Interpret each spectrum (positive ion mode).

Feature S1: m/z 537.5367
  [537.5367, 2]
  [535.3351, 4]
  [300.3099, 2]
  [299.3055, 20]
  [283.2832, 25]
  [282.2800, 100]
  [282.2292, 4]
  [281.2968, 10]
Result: Tentatively N-[2-(hexadecanoylamino)ethyl]hexadecanamide, CCCCCCCCCCCCCCCC(=O)NCCNC(=O)CCCCCCCCCCCCCCC or a related isomer (C34H68N2O2, [M+H]+). Likely class: Fatty Acyls. Retention 12.0 min.
Candidates for C34H68N2O2 [M+H]+, with the chance of each: N-[2-(hexadecanoylamino)ethyl]hexadecanamide, CCCCCCCCCCCCCCCC(=O)NCCNC(=O)CCCCCCCCCCCCCCC: 68%; something else: 32%
Peak assignments: 282.2800 = C18H36NO+; 299.3055 = C18H39N2O+; 537.5367 = precursor

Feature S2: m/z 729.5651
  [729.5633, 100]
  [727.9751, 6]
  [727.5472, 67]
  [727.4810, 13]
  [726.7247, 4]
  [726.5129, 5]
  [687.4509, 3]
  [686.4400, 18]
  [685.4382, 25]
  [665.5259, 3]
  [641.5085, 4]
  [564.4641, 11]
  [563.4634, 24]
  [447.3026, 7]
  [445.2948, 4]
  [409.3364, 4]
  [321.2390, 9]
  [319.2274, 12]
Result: Best ion formula, uncertain: C43H78NaO7+. A better scan would help confirm this. Retention 12.0 min.

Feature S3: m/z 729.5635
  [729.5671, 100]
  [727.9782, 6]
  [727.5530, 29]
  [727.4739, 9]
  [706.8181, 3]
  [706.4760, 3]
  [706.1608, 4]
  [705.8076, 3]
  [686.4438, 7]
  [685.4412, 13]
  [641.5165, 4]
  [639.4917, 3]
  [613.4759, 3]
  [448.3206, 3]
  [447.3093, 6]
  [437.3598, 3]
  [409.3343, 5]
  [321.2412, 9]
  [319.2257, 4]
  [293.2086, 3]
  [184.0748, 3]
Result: Best ion formula, uncertain: C43H78NaO7+. A better scan would help confirm this. Retention 12.2 min.

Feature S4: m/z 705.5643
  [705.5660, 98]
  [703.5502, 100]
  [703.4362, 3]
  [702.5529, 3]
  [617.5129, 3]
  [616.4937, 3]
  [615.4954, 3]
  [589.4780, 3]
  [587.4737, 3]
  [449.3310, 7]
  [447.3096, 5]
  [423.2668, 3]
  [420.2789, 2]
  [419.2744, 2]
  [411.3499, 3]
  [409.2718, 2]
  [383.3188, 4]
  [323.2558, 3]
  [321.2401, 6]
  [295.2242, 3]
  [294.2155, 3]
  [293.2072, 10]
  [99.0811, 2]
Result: Best ion formula, uncertain: C41H78NaO7+. A better scan would help confirm this. Retention 12.2 min.

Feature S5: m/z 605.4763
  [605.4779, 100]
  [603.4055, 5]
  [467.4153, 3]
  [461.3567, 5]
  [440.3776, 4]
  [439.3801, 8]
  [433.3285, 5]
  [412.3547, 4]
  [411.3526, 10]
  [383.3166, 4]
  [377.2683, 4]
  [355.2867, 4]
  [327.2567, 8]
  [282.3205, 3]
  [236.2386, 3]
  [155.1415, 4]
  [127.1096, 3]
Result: Composition C35H66NaO6+; not identified further. Retention 12.4 min.

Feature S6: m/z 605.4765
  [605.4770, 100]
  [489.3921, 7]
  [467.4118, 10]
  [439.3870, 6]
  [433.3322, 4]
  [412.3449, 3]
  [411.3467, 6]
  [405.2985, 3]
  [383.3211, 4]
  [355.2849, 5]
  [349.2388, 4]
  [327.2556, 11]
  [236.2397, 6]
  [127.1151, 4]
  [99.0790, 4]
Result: Best ion formula, uncertain: C35H66NaO6+. A better scan would help confirm this. Retention 12.4 min.

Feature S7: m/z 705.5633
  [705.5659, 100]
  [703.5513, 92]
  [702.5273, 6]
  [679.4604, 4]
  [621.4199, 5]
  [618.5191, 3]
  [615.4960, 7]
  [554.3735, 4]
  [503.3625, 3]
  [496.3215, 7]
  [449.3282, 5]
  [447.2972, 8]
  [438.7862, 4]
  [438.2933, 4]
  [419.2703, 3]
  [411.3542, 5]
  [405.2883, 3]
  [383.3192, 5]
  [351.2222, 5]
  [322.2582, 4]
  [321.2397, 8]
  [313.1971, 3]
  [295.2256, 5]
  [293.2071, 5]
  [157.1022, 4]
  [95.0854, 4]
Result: Best ion formula, uncertain: C41H78NaO7+. A better scan would help confirm this. Retention 12.4 min.

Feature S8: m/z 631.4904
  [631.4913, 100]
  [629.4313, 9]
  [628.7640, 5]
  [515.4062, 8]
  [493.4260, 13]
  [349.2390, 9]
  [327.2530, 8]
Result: Best ion formula, uncertain: C37H68NaO6+. Retention 12.5 min.
Peak assignments: 327.2530 = C19H35O4+; 493.4260 = C31H57O4+ loss of C6H11NaO2; 515.4062 = C31H56NaO4+ loss of C6H12O2; 631.4913 = precursor

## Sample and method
Source given for the study: food metagenome
MS platform: maXis
Material: food
Method: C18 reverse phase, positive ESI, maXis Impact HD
Extract: ethanol-water
Data set: GFOP - Food - Plate1-26;28
